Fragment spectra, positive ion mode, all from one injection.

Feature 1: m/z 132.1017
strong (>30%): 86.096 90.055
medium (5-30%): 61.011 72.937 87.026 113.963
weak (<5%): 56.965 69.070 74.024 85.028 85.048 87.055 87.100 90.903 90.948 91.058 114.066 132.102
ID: C6H14NO2+; most likely C6H13NO2 as [M+H]+. No structure assigned. Likely class: Carboxylic acids and derivatives. This scan alone may not settle the call. tR 0.4 min.
Chance of each structure for C6H13NO2 [M+H]+: 2-(propan-2-ylamino)propanoic acid, CC(C)NC(C)C(=O)O: 0.23; Leucine, CC(C)CC(N)C(=O)O: 0.07; not listed: 0.70

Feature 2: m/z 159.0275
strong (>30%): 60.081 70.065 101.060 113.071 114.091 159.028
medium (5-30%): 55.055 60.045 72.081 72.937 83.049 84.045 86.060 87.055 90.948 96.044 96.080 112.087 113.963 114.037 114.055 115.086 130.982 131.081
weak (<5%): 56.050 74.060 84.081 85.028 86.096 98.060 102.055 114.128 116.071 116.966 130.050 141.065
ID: Composition C5H4N4NaO+; not identified further. May be an in-source fragment. Some main peaks are unassigned, so the spectrum may be mixed. tR 0.4 min.

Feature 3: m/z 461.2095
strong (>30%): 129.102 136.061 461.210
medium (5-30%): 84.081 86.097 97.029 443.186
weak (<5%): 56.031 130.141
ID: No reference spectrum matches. Candidate ion formulas, none certain: C19H30N6NaO6+ (77% of fragment height). Fragments with one fitting formula: 136.061 C5H6N5+, 129.102 C6H13N2O+, 97.029 C5H5O2+. tR 0.4 min.

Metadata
Sample origin: Rattus
Mass spectrometer: Q Exactive
Preparation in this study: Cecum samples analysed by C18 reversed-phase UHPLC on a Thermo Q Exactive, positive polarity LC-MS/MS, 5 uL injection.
Material: cecum
Method: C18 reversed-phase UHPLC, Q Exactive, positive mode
Title: SEED - Rat Cecum
Tags: SEED, CMI, rat, cecum
